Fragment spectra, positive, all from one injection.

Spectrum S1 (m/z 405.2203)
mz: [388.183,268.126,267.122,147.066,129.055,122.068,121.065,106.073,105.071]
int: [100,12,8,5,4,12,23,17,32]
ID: Small ions: 121.065 C8H9O+, 105.071 C8H9+. Candidate ion formulas, none certain: C18H33N2O8+, score 0.14. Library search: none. Elutes at 0.6 min.

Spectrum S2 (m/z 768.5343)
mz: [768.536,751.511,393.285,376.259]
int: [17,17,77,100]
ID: Tentatively CC(C)(C)C(=O)Nc1cc(NC(=O)C(C)(C)C)cc(NC(=O)C(C)(C)C)c1 (C21H33N3O3, [2M+NH4]+). Another ion of the same compound would help confirm this. (p = 0.61). Elutes at 0.6 min.
Peaks:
  m/z 768.536 precursor
  m/z 751.511 C42H67N6O6+ (NH3 lost)
  m/z 393.285 C21H37N4O3+
  m/z 376.259 C21H34N3O3+

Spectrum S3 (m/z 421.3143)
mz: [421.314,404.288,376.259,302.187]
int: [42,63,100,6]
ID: Losses from the precursor: NH3 to 404.288, C2H7N to 376.259. Candidate ion formulas, none certain: C23H41N4O3+, score 0.87. If right, neutral C23H40N4O3, [M+H]+. If C23H41N4O3+: peaks explained: 404.288 C23H38N3O3+, 376.259 C21H34N3O3+. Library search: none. Elutes at 0.6 min.

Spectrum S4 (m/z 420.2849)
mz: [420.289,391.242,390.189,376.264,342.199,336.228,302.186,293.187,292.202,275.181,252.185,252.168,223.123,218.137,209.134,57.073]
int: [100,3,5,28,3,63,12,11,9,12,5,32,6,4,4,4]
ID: Tentative composition C23H38N3O4+. This scan alone may not settle the call. (p = 0.76). Elutes at 0.7 min.
Peaks:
  m/z 420.289 precursor
  m/z 336.228 C18H30N3O3+ (C5H8O lost)
  m/z 302.186 C17H24N3O2+ (C6H14O2 lost)
  m/z 293.187 C16H25N2O3+ (C7H13NO lost)
  m/z 292.202 C16H26N3O2+ (C7H12O2 lost)
  m/z 275.181 C21H23+ (C2H15N3O4 lost)
  m/z 223.123 C15H15N2+ (C8H23NO4 lost)

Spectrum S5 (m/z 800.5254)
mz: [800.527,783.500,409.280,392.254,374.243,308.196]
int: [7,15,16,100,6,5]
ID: Tentative composition C42H70N7O8+. Another ion of the same compound would help confirm this. (p = 0.69). Elutes at 0.8 min.
Peaks:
  m/z 800.527 precursor
  m/z 783.500 C42H67N6O8+ (NH3 lost)
  m/z 374.243 C21H32N3O3+
  m/z 308.196 C16H26N3O3+

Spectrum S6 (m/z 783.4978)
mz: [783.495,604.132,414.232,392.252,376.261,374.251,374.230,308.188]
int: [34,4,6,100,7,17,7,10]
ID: Tentative composition C42H67N6O8+. Another ion of the same compound would help confirm this. (p = 0.51). Elutes at 0.9 min.
Peaks:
  m/z 783.495 precursor
  m/z 414.232 C18H32N5O6+
  m/z 374.230 C17H32N3O6+
  m/z 308.188 C18H22N5+

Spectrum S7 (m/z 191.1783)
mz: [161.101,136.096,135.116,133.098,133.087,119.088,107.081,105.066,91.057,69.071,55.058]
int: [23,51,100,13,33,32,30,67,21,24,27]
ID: Ion formula C14H23+; adduct and structure open. Elutes at 0.9 min.

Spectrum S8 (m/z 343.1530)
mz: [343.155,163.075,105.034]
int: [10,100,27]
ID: Tentatively Di(propylene glycol) dibenzoate, CC(COCC(C)OC(=O)c1ccccc1)OC(=O)c1ccccc1 (C20H22O5, [M+H]+). Class: Benzene and substituted derivatives. (p = 0.69). Elutes at 0.9 min.
Peaks:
  m/z 343.155 precursor
  m/z 163.075 C10H11O2+ (C10H12O3 lost)
  m/z 105.034 C7H5O+
Structure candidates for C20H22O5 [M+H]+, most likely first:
  Di(propylene glycol) dibenzoate, CC(COCC(C)OC(=O)c1ccccc1)OC(=O)c1ccccc1, p=69%
  2-(2-benzoyloxypropoxy)propyl benzoate, CC(COC(=O)c1ccccc1)OCC(C)OC(=O)c1ccccc1, p=9%
  3-(3-benzoyloxypropoxy)propyl benzoate, O=C(OCCCOCCCOC(=O)c1ccccc1)c1ccccc1, p=8%
  2-(1-benzoyloxypropan-2-yloxy)propyl benzoate, CC(COC(=O)c1ccccc1)OC(C)COC(=O)c1ccccc1, p=8%
  other, p=6%

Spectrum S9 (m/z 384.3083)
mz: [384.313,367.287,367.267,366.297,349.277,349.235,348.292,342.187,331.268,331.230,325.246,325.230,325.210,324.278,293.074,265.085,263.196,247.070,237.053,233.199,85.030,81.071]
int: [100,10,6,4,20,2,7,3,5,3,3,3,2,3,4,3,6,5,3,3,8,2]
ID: Tentative composition C22H42NO4+. Elutes at 0.9 min.

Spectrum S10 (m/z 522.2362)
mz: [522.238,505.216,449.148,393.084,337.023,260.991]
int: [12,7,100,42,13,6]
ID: Candidate ion formulas, none certain: C23H40NO10S+, score 0.18. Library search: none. Elutes at 0.9 min.

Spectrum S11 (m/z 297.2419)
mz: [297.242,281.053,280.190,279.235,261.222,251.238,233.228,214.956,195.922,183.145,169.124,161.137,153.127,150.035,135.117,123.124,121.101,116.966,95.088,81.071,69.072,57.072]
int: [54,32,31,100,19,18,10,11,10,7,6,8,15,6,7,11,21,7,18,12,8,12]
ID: C18H33O3+; most likely C18H32O3 as [M+H]+. No structure assigned. Elutes at 0.9 min.

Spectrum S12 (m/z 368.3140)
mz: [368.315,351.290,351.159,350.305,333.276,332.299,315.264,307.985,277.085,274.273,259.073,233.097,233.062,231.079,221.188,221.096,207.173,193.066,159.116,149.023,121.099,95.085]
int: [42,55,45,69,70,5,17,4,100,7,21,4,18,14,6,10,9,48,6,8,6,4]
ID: Ion formula C22H42NO3+; adduct and structure open. Elutes at 1.0 min.

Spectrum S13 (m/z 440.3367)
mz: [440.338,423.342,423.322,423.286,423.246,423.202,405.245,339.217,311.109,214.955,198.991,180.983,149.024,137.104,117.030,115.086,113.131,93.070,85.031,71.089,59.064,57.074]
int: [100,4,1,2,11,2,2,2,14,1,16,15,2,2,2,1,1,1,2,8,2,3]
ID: Small ions: 115.086 C5H11N2O+, 93.070 C7H9+. Formula: undetermined. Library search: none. Elutes at 1.0 min.

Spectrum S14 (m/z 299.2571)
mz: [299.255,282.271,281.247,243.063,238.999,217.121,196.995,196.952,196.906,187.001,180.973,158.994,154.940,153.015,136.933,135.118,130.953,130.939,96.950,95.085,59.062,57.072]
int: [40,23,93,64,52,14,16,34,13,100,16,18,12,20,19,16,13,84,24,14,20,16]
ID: Tentative composition C18H35O3+. Some main peaks are unassigned, so the spectrum may be mixed. Elutes at 1.0 min.

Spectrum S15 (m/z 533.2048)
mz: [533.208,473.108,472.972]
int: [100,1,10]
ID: Tentative composition C29H35NaO6P+. Another ion of the same compound would help confirm this. Elutes at 1.0 min.

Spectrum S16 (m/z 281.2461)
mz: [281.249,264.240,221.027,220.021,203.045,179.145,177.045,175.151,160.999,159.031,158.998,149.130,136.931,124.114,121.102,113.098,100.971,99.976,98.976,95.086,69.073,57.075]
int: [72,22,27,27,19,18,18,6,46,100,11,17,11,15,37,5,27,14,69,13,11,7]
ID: Tentative composition C18H33O2+. Some main peaks are unassigned, so the spectrum may be mixed. Elutes at 1.1 min.

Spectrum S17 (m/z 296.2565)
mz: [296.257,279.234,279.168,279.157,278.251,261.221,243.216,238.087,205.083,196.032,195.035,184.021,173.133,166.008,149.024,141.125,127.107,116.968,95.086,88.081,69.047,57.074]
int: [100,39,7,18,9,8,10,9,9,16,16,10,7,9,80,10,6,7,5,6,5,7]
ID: Ion formula C18H34NO2+; adduct and structure open. Elutes at 1.1 min.

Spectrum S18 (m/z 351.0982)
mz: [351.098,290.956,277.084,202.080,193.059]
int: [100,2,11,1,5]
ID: Tentative composition C19H20KO4+. Another ion of the same compound would help confirm this. Elutes at 1.1 min.

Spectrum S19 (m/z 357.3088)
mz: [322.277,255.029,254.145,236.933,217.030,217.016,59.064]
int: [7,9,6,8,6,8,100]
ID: Tentative composition C20H41N2O3+. This scan alone may not settle the call. Elutes at 1.1 min.

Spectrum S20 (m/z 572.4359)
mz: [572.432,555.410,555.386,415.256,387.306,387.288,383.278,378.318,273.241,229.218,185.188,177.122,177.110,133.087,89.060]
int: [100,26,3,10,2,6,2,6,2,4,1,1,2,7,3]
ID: C28H62NO10+; most likely C28H58O10 as [M+NH4]+. No structure assigned. Class: Organooxygen compounds. This scan alone may not settle the call. (p = 0.84). Elutes at 1.1 min.
Peaks:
  m/z 572.432 precursor
  m/z 555.410 C28H59O10+ (NH3 lost)
  m/z 415.256 C18H39O10+ (C10H23N lost)
  m/z 273.241 C16H33O3+
  m/z 133.087 C6H13O3+
  m/z 89.060 C4H9O2+
Structure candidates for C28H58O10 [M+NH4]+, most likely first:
  CCCCCCCCCCOCCOCCOCCOCCOCCOCCOCCOCCOCCO, p=45%
  CC(C)CCCCCCCOCCOCCOCCOCCOCCOCCOCCOCCOCCO, p=4%
  other, p=51%

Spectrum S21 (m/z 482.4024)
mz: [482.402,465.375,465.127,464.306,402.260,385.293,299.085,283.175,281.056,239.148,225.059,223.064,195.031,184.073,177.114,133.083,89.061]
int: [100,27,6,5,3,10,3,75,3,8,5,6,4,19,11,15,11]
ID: Ion formula C25H56NO7+; adduct and structure open. This scan alone may not settle the call. Elutes at 1.1 min.

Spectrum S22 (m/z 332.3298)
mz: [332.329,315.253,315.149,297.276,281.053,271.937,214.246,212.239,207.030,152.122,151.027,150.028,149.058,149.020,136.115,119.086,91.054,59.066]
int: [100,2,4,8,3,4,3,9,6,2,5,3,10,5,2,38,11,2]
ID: Tentatively dodecyl-[(4-ethylphenyl)methyl]-dimethylazanium, CCCCCCCCCCCC[N+](C)(C)Cc1ccc(CC)cc1 or a related isomer (C23H42N, [M]+). Elutes at 1.1 min.

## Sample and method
Source: Mus musculus
Material: Sciatic Nerve
Health: control
Method: positive ion mode
Genotype: db/m control
Data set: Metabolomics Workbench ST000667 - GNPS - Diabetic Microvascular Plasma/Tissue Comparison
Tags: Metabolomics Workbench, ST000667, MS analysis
